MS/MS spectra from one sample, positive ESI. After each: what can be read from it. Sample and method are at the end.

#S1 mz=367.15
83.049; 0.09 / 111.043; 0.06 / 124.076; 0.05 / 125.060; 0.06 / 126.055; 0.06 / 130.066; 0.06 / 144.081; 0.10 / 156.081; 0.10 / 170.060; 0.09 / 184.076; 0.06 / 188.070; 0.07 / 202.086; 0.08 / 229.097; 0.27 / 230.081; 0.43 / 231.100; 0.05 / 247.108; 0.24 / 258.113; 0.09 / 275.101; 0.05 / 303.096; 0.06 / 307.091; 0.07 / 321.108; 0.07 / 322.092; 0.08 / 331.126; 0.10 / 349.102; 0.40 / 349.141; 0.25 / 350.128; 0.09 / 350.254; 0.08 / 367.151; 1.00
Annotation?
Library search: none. No formula scored well. Low-mass fragments fit 156.081 C11H10N+, 144.081 C10H10N+, 130.066 C9H8N+, 126.055 C6H8NO2+, 125.060 C7H9O2+, 124.076 C7H10NO+, 83.049 C5H7O+. It comes off at 1.4 min.

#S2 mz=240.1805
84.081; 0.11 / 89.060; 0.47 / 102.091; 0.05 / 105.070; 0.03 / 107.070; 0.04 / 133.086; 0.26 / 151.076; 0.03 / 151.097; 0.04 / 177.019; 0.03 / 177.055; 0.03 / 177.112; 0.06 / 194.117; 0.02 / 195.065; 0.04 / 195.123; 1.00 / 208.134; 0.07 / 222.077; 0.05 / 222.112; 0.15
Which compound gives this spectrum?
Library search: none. No formula scored well. It comes off at 1.8 min.

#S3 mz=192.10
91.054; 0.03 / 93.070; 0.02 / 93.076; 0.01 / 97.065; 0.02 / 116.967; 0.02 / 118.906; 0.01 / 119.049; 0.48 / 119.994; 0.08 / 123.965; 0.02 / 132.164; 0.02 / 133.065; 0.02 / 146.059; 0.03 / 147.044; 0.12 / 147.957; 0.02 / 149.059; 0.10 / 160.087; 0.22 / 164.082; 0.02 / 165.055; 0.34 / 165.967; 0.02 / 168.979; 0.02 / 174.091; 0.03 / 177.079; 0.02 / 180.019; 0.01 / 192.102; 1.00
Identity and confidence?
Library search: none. No formula scored well. Low-mass fragments fit 160.087 C9H10N3+, 91.054 C7H7+. It comes off at 1.6 min.

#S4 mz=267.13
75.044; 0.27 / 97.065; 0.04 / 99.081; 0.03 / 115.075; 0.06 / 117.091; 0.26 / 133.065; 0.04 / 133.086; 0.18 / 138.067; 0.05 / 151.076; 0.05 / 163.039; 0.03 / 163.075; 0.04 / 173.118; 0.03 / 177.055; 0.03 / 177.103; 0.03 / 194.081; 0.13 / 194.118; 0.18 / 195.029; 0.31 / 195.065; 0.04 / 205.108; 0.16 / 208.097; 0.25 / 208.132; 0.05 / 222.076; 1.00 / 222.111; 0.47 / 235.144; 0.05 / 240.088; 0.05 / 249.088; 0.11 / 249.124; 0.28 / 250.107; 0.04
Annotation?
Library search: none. No formula scored well. Low-mass fragments fit 133.086 C6H13O3+, 117.091 C6H13O2+, 115.075 C6H11O2+, 75.044 C3H7O2+. Possible markers: 133.086 (polyethylene glycol unit). It comes off at 1.7 min.

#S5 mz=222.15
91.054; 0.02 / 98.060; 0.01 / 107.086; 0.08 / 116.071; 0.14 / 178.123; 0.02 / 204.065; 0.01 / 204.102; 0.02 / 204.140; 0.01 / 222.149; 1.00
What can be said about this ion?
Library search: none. No formula scored well. Low-mass fragments fit 116.071 C5H10NO2+, 107.086 C8H11+, 98.060 C5H8NO+, 91.054 C7H7+. Possible markers: 91.054 (benzyl or tropylium). It comes off at 1.5 min.

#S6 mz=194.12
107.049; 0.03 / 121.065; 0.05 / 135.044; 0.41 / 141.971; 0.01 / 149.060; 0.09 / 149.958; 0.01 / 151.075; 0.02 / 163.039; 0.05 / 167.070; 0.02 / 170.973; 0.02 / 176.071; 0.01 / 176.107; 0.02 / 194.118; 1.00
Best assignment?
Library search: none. No formula scored well. It comes off at 1.4 min.

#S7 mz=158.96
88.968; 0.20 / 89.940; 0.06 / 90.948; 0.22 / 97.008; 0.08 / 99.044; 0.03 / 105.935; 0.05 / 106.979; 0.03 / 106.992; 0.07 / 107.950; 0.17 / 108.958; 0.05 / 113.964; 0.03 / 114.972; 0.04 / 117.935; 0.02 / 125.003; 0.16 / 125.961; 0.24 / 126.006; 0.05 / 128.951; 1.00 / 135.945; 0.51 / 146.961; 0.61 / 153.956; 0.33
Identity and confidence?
Reads as inorganic or metal-containing ion. Confidence 0.80. It comes off at 1.7 min.

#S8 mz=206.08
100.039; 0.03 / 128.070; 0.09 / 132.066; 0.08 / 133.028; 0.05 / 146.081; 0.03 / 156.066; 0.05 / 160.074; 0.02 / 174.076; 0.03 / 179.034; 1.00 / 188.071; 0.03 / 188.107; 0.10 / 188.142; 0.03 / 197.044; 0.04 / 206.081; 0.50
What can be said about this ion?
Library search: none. No formula scored well. Low-mass fragments fit 156.066 C7H10NO3+, 132.066 C5H10NO3+, 128.070 C6H10NO2+. It comes off at 1.6 min.

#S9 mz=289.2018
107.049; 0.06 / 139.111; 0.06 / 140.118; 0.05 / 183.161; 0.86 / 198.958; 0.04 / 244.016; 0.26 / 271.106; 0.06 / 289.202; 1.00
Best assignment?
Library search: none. No formula scored well. Low-mass fragments fit 140.118 C7H14N3+. It comes off at 1.7 min.

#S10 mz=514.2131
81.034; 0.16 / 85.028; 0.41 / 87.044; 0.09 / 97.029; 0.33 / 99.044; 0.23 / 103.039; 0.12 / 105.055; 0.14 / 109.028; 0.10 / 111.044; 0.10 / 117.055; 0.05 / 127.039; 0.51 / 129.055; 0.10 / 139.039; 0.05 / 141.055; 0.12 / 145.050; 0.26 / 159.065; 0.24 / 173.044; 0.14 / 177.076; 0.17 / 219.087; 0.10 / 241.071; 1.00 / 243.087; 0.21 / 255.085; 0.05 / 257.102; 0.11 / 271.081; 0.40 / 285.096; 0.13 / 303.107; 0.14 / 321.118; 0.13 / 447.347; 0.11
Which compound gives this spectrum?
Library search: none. No formula scored well. Low-mass fragments fit 159.065 C7H11O4+, 145.050 C6H9O4+, 127.039 C6H7O3+, 105.055 C4H9O3+, 99.044 C5H7O2+, 97.029 C5H5O2+, 85.028 C4H5O2+, 81.034 C5H5O+. It comes off at 1.4 min.

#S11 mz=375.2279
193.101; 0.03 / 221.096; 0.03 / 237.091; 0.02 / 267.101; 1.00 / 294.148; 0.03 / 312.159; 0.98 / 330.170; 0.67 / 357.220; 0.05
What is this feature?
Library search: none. No formula scored well. It comes off at 1.5 min.

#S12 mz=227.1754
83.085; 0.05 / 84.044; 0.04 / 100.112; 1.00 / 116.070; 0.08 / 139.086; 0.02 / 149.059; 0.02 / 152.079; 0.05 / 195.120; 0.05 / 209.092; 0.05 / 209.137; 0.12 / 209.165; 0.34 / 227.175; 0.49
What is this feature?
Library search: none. No formula scored well. Low-mass fragments fit 116.070 C5H10NO2+, 100.112 C6H14N+. It comes off at 1.8 min.

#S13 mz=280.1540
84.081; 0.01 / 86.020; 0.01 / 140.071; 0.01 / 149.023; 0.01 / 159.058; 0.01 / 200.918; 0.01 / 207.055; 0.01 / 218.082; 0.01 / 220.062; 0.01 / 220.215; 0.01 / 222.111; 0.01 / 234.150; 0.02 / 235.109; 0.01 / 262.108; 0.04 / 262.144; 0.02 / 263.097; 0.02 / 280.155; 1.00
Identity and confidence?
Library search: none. No formula scored well. Low-mass fragments fit 140.071 C7H10NO2+, 84.081 C5H10N+. Possible markers: 84.081 (lysine or pipecolate immonium). It comes off at 1.5 min.

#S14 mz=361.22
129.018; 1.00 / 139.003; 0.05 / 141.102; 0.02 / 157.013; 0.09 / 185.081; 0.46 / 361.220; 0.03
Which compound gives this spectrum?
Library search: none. No formula scored well. Low-mass fragments fit 157.013 C6H5O5+, 129.018 C5H5O4+. It comes off at 1.7 min.

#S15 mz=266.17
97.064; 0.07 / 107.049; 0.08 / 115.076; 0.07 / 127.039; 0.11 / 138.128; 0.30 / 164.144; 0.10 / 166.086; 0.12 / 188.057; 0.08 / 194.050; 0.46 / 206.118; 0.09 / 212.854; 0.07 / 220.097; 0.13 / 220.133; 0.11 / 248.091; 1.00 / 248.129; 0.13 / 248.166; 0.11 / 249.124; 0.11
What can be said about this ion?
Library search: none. No formula scored well. Low-mass fragments fit 138.128 C9H16N+, 115.076 C6H11O2+. It comes off at 1.8 min.

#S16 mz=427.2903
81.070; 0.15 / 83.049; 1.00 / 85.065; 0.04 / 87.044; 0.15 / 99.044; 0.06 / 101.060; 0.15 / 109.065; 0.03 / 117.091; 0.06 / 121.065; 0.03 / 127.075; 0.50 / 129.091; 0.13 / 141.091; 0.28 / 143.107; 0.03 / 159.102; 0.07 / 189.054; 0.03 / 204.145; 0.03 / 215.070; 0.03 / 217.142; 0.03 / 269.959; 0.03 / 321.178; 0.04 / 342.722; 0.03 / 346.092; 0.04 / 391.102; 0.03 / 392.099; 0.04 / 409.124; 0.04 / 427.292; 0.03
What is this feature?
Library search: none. No formula scored well. Low-mass fragments fit 159.102 C8H15O3+, 141.091 C8H13O2+, 129.091 C7H13O2+, 127.075 C7H11O2+, 101.060 C5H9O2+, 87.044 C4H7O2+, 83.049 C5H7O+, 81.070 C6H9+. It comes off at 1.6 min.

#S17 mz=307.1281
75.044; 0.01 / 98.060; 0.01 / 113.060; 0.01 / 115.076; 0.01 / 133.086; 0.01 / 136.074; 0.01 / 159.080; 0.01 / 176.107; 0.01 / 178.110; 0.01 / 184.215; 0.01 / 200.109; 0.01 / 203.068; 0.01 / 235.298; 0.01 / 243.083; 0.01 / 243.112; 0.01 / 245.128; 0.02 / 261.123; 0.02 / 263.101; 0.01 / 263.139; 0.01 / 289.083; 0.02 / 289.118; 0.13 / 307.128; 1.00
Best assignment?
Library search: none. No formula scored well. Low-mass fragments fit 133.086 C6H13O3+, 115.076 C6H11O2+, 113.060 C6H9O2+, 98.060 C5H8NO+, 75.044 C3H7O2+. It comes off at 1.7 min.

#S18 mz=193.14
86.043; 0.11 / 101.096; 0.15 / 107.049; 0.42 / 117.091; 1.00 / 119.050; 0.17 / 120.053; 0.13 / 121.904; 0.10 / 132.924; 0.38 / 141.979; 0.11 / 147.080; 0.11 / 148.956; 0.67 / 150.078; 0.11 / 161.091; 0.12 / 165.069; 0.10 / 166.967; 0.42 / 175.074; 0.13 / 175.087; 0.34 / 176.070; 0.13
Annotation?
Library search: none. No formula scored well. It comes off at 1.6 min.

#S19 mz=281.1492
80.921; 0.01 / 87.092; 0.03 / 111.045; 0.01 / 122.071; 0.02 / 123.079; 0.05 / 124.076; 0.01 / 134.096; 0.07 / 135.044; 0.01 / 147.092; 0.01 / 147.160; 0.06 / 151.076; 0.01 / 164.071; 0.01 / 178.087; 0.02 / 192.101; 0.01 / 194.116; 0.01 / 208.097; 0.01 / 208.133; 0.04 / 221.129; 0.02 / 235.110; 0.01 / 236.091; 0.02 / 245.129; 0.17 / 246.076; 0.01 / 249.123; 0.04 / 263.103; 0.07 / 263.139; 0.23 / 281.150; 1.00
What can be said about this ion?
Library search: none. No formula scored well. Low-mass fragments fit 151.076 C9H11O2+, 147.160 C6H19N4+, 134.096 C9H12N+, 122.071 C6H8N3+, 87.092 C4H11N2+. It comes off at 1.5 min.

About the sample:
Source given for the study: environmental samples
Acquired on: Q Exactive
Preparation in this study: Dissolved organic matter extracted by solid phase extraction (PPL); untargeted LC-MS/MS on a Q Exactive.
Sample: extract: solid phase extraction PPL; setting: coral reef incubation experiment; material: coral reef dissolved organic matter (PPL extract)
Study: Coral reef DOM - REACTOME Hawaii 2017
MassIVE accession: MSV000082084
